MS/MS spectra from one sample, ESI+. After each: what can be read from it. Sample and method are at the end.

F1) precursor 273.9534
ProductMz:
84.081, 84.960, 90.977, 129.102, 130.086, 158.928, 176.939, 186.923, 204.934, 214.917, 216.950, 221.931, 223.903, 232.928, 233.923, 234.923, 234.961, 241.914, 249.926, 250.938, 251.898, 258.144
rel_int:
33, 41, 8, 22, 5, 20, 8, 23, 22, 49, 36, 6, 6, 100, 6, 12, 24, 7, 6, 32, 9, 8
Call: Likely inorganic or metal-containing ion. Confidence 0.80. Eluted at 0.2 min.

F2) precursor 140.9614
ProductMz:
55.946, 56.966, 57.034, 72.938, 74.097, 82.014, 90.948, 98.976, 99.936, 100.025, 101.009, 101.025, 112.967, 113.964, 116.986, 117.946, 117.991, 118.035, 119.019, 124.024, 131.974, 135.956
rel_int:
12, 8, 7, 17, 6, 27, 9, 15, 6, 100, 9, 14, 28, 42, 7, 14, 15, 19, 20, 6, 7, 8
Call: Likely iron adduct ion: FeC2H3N3O+. Confidence 0.97. Eluted at 0.2 min.

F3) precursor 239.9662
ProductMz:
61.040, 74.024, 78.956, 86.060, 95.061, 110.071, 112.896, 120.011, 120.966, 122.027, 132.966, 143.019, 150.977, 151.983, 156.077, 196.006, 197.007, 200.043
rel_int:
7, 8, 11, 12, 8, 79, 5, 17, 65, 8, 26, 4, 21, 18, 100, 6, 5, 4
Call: No formula scored well. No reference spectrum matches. Eluted at 0.2 min.

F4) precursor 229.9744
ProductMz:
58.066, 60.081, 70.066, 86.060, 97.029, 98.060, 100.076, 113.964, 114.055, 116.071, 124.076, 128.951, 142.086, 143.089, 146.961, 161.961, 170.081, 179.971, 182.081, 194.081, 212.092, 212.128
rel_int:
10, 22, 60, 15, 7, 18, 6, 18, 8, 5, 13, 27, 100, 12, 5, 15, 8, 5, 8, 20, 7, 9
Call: Likely inorganic or metal-containing ion. This scan alone may not settle the call. Confidence 0.78. Eluted at 0.3 min.

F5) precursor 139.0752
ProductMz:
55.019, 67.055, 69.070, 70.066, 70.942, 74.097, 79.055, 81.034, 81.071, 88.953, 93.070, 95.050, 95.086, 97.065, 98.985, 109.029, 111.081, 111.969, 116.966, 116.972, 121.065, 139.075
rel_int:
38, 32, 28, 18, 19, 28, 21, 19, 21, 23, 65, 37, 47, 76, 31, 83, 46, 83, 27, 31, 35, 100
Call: Neutral losses: CO to 111.081, C2H2O to 97.065, CO2 to 95.086, CH2O2 to 93.070. Low-mass fragments fit 121.065 C8H9O+, 111.081 C7H11O+, 109.029 C6H5O2+, 97.065 C6H9O+, 95.086 C7H11+, 95.050 C6H7O+, 93.070 C7H9+, 81.034 C5H5O+. No formula scored well. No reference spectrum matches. Eluted at 0.5 min.

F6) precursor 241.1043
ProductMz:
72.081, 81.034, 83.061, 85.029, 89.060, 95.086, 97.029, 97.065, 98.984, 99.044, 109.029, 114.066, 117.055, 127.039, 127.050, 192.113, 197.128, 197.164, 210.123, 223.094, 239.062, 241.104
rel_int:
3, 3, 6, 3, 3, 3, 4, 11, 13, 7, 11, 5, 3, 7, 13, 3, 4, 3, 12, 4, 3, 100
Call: Neutral losses: H2O to 223.094. Low-mass fragments fit 117.055 C5H9O3+, 114.066 C4H8N3O+, 99.044 C5H7O2+, 97.065 C6H9O+, 95.086 C7H11+, 89.060 C4H9O2+, 85.029 C4H5O2+. No formula scored well. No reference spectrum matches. Eluted at 0.5 min.

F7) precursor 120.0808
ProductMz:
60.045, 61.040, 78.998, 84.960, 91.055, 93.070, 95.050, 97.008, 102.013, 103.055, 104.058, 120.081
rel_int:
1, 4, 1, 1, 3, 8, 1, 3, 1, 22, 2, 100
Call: Ion formula C8H10N+; adduct and structure open. This scan alone may not settle the call. Confidence 0.96. Eluted at 0.5 min.
Fragment ions: 91.055 C7H7+ loss of CH3N; 93.070 C7H9+ loss of HCN; 103.055 C8H7+ loss of NH3; 120.081 C8H10N+ (precursor)

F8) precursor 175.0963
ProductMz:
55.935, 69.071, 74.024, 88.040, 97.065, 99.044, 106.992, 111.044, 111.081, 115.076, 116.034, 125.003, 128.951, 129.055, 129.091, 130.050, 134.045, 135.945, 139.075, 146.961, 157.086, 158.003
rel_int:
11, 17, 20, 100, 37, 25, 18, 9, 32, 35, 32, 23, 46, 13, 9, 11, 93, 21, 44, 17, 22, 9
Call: Likely formula C8H14O4 ([M+H]+, ion C8H15O4+). Some main peaks are unassigned, so the spectrum may be mixed. Eluted at 0.5 min.

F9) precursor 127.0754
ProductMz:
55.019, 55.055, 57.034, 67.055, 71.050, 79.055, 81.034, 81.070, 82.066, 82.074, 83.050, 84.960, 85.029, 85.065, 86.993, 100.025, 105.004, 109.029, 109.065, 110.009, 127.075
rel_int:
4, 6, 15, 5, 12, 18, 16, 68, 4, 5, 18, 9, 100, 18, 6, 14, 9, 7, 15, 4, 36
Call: Likely formula C7H10O2 ([M+H]+, ion C7H11O2+). Confidence 0.77. Eluted at 0.6 min.
Fragment ions: 55.019 C3H3O+ loss of C4H8O; 55.055 C4H7+ loss of C3H4O2; 57.034 C3H5O+ loss of C4H6O; 67.055 C5H7+ loss of C2H4O2; 71.050 C4H7O+ loss of C3H4O; 79.055 C6H7+ loss of CH4O2; 81.034 C5H5O+ loss of C2H6O; 81.070 C6H9+ loss of CH2O2; 83.050 C5H7O+ loss of C2H4O; 85.029 C4H5O2+ loss of C3H6; 85.065 C5H9O+ loss of C2H2O; 109.065 C7H9O+ loss of H2O; 127.075 C7H11O2+ (precursor)
Candidates for C7H10O2 [M+H]+, with the chance of each: 2-oxohept-3-enal, CCCC=CC(=O)C=O, p=0.04; 5-propylfuran-3-one, CCCC1=CC(=O)CO1, p=0.04; 2-propylbut-2-enedial, CCCC(C=O)=CC=O, p=0.04; 4-oxohept-2-enal, CCCC(=O)C=CC=O, p=0.04; other, p=0.84

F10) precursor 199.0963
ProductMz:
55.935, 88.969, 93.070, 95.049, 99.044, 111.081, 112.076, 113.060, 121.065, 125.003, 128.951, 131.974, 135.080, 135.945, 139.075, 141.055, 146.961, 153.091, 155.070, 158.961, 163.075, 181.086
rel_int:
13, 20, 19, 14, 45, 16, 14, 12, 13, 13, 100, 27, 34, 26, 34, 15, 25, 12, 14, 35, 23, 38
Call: Likely formula C10H14O4 ([M+H]+, ion C10H15O4+). Some main peaks are unassigned, so the spectrum may be mixed. Eluted at 0.7 min.

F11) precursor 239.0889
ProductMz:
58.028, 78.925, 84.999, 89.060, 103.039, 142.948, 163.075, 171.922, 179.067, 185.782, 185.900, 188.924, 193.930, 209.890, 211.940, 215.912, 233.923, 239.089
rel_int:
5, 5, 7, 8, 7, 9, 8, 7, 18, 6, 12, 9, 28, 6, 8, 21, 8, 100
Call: Best ion formula, uncertain: C10H16NaO5+. Another ion of the same compound would help confirm this. Eluted at 0.7 min.

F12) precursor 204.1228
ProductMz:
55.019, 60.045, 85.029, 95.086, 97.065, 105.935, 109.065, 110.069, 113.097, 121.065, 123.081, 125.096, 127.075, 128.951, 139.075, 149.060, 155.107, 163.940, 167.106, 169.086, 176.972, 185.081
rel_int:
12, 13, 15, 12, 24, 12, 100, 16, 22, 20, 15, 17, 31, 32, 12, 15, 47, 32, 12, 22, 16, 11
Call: Likely formula C9H14O4 ([M+NH4]+, ion C9H18NO4+). Confidence 0.89. Eluted at 0.8 min.
Fragment ions: 55.019 C3H3O+ loss of C6H15NO3; 85.029 C4H5O2+ loss of C5H13NO2; 95.086 C7H11+ loss of C2H7NO4; 97.065 C6H9O+ loss of C3H9NO3; 109.065 C7H9O+ loss of C2H9NO3; 113.097 C7H13O+ loss of C2H5NO3; 121.065 C8H9O+ loss of CH9NO3; 123.081 C8H11O+ loss of CH7NO3; 125.096 C8H13O+ loss of CH5NO3; 127.075 C7H11O2+ loss of C2H7NO2; 139.075 C8H11O2+ loss of CH7NO2; 169.086 C9H13O3+ loss of H2O + NH3

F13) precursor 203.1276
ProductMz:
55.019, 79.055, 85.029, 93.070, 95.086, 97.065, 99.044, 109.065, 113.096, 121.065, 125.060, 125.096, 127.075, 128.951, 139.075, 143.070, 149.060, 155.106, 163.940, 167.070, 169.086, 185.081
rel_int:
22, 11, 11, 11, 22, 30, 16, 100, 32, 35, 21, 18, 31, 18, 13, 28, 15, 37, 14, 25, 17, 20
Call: Likely formula C10H18O4 ([M+H]+, ion C10H19O4+). Confidence 0.89. Eluted at 0.8 min.
Fragment ions: 55.019 C3H3O+ loss of C7H16O3; 79.055 C6H7+ loss of C4H12O4; 85.029 C4H5O2+ loss of C6H14O2; 93.070 C7H9+ loss of C3H10O4; 95.086 C7H11+ loss of C3H8O4; 97.065 C6H9O+ loss of C4H10O3; 99.044 C5H7O2+ loss of C5H12O2; 109.065 C7H9O+ loss of C3H10O3; 113.096 C7H13O+ loss of C3H6O3; 121.065 C8H9O+ loss of C2H10O3; 125.060 C7H9O2+ loss of C3H10O2; 125.096 C8H13O+ loss of C2H6O3; 127.075 C7H11O2+ loss of C3H8O2; 139.075 C8H11O2+ loss of C2H8O2; 143.070 C7H11O3+ loss of C3H8O; 155.106 C9H15O2+ loss of CH4O2; 169.086 C9H13O3+ loss of CH6O

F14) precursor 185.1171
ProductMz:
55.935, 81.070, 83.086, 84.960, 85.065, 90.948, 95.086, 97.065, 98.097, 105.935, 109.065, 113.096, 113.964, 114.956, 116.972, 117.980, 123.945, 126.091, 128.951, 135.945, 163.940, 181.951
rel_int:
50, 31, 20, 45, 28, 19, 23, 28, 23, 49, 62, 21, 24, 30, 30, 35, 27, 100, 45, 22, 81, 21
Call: Ion formula C10H17O3+; adduct and structure open. Another ion of the same compound would help confirm this. Some main peaks are unassigned, so the spectrum may be mixed. Eluted at 0.8 min.

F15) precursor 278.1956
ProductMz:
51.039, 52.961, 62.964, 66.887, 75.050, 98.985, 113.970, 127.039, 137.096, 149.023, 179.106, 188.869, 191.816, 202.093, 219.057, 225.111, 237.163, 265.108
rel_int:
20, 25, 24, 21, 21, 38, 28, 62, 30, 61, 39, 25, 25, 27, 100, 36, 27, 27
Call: No formula scored well. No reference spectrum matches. Eluted at 0.8 min.

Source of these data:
Organism: Homo sapiens
Mass spectrometer: Q Exactive
Study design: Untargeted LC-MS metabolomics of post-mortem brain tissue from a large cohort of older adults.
Material: brain tissue
Data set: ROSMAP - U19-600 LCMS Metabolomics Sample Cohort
Tags: brain
